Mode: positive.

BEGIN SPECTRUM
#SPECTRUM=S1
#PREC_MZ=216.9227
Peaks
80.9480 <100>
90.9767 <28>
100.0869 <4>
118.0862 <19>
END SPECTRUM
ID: Likely salt cluster ion: C2O2ClF3Na3+. Elutes at 19 s.

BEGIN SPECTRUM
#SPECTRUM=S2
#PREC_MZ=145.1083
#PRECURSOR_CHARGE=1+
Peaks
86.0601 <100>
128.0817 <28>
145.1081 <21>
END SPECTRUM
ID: [M+H]+ of C5H12N4O, probably 4-guanidinobutanamide, NC(=O)CCCN=C(N)N. Likely class: Carboxylic acids and derivatives. Elutes at 19 s.
Peak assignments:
- 86.0601 = C4H8NO+ (piece *CCCC(N)=O)
- 128.0817 = C5H10N3O+
- 145.1081 = C5H13N4O+ precursor
Ranked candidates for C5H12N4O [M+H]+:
- 4-guanidinobutanamide, NC(=O)CCCN=C(N)N (86%)
- 4-(hydrazinylmethylideneamino)butanamide, NN=CNCCCC(N)=O (4%)
- something else (10%)

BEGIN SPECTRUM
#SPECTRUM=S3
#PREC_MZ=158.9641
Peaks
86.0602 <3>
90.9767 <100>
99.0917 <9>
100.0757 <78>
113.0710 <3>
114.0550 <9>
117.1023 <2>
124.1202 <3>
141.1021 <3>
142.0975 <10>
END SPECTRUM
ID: Unassigned. Elutes at 20 s.

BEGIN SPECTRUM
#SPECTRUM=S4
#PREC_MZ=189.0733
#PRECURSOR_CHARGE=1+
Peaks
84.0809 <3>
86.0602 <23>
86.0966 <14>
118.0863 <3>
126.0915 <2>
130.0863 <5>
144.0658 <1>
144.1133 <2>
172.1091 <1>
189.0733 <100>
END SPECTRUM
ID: Fragments with one fitting formula: 144.0658 C6H10NO3+, 86.0602 C4H8NO+, 84.0809 C5H10N+. Elutes at 21 s.

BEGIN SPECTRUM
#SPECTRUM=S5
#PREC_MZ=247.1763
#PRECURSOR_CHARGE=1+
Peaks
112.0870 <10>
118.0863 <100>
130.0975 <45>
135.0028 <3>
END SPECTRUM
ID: Candidate ion formulas, none certain: C10H23N4O3+ (score 0.62, explains 84%). The first would be C10H22N4O3 as [M+H]+. Under C10H23N4O3+: main product ions: 130.0975 C5H12N3O+, 118.0863 C5H12NO2+, 112.0870 C5H10N3+. Elutes at 21 s.

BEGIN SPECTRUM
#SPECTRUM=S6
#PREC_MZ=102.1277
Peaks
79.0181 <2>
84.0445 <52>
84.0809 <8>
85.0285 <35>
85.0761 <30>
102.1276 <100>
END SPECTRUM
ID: Tentative composition C6H16N+. Elutes at 22 s.

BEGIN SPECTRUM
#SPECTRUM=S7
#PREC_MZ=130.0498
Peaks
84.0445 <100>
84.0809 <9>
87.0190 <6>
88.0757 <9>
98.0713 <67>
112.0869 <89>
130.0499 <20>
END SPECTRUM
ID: [M+H]+ of C5H7NO3, probably Pyroglutamic acid, O=C1CCC(C(=O)O)N1. Elutes at 23 s.

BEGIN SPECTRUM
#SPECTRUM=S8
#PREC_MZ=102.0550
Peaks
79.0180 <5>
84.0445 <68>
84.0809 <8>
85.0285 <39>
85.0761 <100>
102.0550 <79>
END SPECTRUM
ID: Likely formula C4H7NO2 ([M+H]+, ion C4H8NO2+). Elutes at 24 s.
Peak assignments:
- 84.0445 = C4H6NO+
- 85.0285 = C4H5O2+
- 102.0550 = C4H8NO2+ precursor
Ranked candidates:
- 4-aminobut-2-enoic acid, NCC=CC(=O)O as [M+H]+ (8%)
- .gamma.-Amino-.beta.-hydroxybutyric acid, NCC(O)CC(=O)O as [M+H-H2O]+ (6%)
- 2-aminocyclopropane-1-carboxylic acid, NC1CC1C(=O)O as [M+H]+ (4%)
- something else (82%)

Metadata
Organism or sample type: Homo sapiens
Instrument: Q Exactive
Sample: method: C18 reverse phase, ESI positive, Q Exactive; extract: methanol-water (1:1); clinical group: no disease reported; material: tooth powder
Data set: phase2 1000 teeth
